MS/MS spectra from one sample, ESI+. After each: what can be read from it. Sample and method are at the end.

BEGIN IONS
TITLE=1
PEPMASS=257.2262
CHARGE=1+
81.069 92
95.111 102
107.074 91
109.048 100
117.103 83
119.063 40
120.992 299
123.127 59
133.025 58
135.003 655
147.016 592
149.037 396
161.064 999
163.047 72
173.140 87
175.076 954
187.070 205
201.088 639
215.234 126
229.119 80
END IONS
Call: The ion is C19H29+. This scan alone may not settle the call. Some main peaks are unassigned, so the spectrum may be mixed. Elutes at 29.1 min.

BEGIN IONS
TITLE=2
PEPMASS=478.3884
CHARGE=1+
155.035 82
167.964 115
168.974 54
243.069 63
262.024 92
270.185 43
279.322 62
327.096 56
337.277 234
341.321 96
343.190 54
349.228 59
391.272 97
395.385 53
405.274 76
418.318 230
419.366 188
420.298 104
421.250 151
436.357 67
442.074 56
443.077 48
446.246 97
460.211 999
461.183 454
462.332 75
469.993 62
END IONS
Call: Tentative composition C29H52NO4+. Some main peaks are unassigned, so the spectrum may be mixed. Elutes at 29.0 min.

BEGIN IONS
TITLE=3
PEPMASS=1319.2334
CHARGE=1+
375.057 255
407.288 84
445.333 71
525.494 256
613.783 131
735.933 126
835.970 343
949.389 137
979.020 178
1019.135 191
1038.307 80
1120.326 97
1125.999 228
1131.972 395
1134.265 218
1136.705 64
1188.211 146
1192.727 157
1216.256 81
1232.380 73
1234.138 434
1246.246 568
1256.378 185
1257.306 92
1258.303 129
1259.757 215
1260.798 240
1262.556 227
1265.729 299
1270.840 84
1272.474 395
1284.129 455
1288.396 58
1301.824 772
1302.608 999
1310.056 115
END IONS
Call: The ion is C90H160NO4+. Another ion of the same compound would help confirm this. Some main peaks are unassigned, so the spectrum may be mixed. Elutes at 29.2 min.

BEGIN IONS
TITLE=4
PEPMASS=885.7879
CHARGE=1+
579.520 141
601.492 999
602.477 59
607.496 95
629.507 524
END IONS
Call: The ion is C55H106NaO6+. Another ion of the same compound would help confirm this. Some main peaks are unassigned, so the spectrum may be mixed. Elutes at 29.3 min.

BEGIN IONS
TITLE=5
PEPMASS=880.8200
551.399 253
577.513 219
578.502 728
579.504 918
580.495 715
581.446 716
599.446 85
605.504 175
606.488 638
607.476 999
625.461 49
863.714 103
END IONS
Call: Tentative composition C55H108NO6+. The selected precursor is its M+2 isotope peak. Elutes at 28.8 min.

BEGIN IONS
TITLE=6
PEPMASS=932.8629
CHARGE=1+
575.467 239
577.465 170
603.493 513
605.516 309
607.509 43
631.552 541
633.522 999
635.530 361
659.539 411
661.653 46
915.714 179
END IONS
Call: Tentative composition C59H114NO6+. Some main peaks are unassigned, so the spectrum may be mixed. Elutes at 29.3 min.

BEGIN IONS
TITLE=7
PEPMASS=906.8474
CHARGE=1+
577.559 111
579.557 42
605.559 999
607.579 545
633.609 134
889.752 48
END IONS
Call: The ion is C57H112NO6+. This scan alone may not settle the call. Elutes at 29.4 min.

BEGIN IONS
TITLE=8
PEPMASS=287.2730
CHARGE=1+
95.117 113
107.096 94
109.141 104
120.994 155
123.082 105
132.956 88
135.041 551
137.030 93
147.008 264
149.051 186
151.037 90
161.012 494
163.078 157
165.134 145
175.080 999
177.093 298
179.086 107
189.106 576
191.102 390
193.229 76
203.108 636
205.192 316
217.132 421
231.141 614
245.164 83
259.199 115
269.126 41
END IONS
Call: The ion is C21H35+. This scan alone may not settle the call. Some main peaks are unassigned, so the spectrum may be mixed. Elutes at 29.1 min.

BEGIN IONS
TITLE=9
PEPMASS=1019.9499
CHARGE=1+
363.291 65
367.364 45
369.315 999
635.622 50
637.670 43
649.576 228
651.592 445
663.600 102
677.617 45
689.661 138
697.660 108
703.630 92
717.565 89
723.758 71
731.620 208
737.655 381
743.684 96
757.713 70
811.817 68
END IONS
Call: Tentative composition C72H123O2+. This scan alone may not settle the call. Elutes at 29.0 min.

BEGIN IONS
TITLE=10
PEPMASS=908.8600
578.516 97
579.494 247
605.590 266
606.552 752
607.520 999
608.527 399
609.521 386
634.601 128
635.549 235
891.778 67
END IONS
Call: Tentative composition C57H114NO6+. This scan alone may not settle the call. Some main peaks are unassigned, so the spectrum may be mixed. Elutes at 29.3 min.

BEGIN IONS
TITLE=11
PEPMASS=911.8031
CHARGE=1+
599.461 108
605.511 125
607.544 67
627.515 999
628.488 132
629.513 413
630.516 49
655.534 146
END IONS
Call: Tentative composition C57H108NaO6+. Another ion of the same compound would help confirm this. Elutes at 29.3 min.

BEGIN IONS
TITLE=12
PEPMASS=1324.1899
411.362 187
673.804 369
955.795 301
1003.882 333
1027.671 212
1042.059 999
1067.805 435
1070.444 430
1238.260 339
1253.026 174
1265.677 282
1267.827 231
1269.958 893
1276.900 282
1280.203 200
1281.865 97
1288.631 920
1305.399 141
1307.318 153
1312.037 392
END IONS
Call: Tentative composition C90H156NaO4+. Another ion of the same compound would help confirm this. Elutes at 29.1 min.

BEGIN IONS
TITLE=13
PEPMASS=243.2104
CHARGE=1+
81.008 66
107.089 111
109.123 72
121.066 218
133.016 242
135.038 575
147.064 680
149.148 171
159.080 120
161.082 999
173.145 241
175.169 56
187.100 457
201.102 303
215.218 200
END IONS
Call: The ion is C18H27+. This scan alone may not settle the call. Some main peaks are unassigned, so the spectrum may be mixed. Elutes at 29.1 min.

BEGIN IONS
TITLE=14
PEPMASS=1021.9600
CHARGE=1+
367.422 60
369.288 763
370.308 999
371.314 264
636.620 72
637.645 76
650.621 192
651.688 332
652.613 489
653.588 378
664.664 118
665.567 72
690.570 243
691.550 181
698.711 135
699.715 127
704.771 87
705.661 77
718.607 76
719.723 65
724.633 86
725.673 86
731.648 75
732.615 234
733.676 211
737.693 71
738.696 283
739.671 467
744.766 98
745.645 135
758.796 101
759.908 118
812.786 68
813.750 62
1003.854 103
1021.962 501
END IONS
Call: Tentative composition C72H123O2+. The selected precursor is its M+2 isotope peak. Elutes at 29.1 min.

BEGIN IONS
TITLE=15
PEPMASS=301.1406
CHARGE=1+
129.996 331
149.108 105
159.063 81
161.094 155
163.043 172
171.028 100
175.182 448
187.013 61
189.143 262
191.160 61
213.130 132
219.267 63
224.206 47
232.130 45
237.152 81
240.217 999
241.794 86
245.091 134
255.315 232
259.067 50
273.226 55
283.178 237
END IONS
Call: Tentative composition C16H22NaO4+. This scan alone may not settle the call. Some main peaks are unassigned, so the spectrum may be mixed. Elutes at 28.9 min.

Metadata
Organism or sample type: Homo sapiens
MS platform: LTQ Velos ETD
Material: blood plasma
Method: LC-MS/MS lipidomics positive mode
Clinical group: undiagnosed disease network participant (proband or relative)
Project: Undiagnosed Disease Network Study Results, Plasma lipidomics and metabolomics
